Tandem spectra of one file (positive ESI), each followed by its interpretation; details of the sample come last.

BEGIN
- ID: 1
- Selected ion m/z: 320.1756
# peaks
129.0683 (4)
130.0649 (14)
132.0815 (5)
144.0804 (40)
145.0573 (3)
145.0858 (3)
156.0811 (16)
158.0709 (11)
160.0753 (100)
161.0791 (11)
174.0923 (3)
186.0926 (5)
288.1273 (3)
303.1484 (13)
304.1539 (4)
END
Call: Likely formula C20H21N3O ([M+H]+, ion C20H22N3O+). Likely class: Indoles and derivatives. Estimated probability 0.78. RT 4.7 min.
Assigned peaks: m/z 303.1484 C20H19N2O+ (NH3 lost); m/z 160.0753 C10H10NO+; m/z 158.0709 C9H8N3+; m/z 156.0811 C11H10N+; m/z 144.0804 C10H10N+; m/z 132.0815 C9H10N+; m/z 130.0649 C9H8N+

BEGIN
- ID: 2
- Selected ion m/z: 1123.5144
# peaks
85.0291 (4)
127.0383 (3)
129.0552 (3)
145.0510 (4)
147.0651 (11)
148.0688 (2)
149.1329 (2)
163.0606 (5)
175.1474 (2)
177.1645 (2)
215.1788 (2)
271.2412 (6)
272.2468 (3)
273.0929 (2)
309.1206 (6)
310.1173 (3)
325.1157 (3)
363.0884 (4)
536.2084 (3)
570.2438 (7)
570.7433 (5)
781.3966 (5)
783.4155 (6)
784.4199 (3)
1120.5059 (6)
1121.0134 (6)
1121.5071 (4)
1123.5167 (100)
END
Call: Ion formula probably C50H84NaO26+. Estimated probability 0.59. RT 4.8 min.
Assigned peaks: m/z 1123.5167 C50H84NaO26+ (precursor); m/z 363.0884 C12H20NaO11+; m/z 310.1173 C17H19NaO4+•; m/z 271.2412 C20H31+; m/z 215.1788 C16H23+; m/z 177.1645 C13H21+; m/z 175.1474 C13H19+; m/z 163.0606 C6H11O5+; m/z 149.1329 C11H17+; m/z 147.0651 C6H11O4+; m/z 129.0552 C6H9O3+; m/z 127.0383 C6H7O3+; m/z 85.0291 C4H5O2+
Chance of each structure for C50H84O26 [M+Na]+: C=CC(C)(CCC=C(C)CCC=C(C)CCC=C(C)COC1OC(COC2OC(C)C(O)C(O)C2O)C(O)C(O)C1OC1OC(CO)C(O)C(O)C1O)OC1OC(CO)C(O)C(O)C1OC1OC(CO)C(O)C(O)C1O: 0.09; Capsianoside III, C=CC(C)(CCC=C(C)CCC=C(C)CCC=C(C)COC1OC(CO)C(O)C(O)C1OC1OC(COC2OC(C)C(O)C(O)C2O)C(O)C(O)C1O)OC1OC(CO)C(O)C(O)C1OC1OC(CO)C(O)C(O)C1O: 0.06; something else: 0.85

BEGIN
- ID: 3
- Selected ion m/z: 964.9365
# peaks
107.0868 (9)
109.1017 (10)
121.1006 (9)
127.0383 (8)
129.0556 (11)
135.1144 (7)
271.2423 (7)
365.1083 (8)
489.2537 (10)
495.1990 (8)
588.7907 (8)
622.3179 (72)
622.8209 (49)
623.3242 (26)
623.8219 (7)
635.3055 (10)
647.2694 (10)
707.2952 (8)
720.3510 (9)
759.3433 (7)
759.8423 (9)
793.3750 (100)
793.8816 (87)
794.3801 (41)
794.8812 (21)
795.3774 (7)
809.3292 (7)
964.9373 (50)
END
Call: Low-mass fragments fit 121.1006 C9H13+, 109.1017 C8H13+. RT 5.3 min.

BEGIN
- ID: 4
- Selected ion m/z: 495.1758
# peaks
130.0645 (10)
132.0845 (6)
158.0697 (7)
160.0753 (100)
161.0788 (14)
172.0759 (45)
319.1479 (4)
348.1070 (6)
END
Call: Low-mass fragments fit 130.0645 C9H8N+. Candidate ion formulas, none certain: C18H31N4O10S+ 0.26. RT 5.4 min.

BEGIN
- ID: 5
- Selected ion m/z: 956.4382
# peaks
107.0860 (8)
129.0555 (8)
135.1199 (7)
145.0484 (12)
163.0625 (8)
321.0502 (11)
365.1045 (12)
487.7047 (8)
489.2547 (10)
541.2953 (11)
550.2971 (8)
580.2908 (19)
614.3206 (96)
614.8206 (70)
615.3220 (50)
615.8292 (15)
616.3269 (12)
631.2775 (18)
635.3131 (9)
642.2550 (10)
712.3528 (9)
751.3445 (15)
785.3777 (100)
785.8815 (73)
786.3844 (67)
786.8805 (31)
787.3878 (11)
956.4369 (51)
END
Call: Low-mass fragments fit 107.0860 C8H11+. RT 5.5 min.

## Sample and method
Source given for the study: food metagenome
Acquired on: maXis
Extract: ethanol-water
Material: food
Method: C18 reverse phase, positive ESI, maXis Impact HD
Data set: GFOP - Food - Plate1-26;28
Keywords: Food, Global FoodOmics, GFOP, Beverage
Accession: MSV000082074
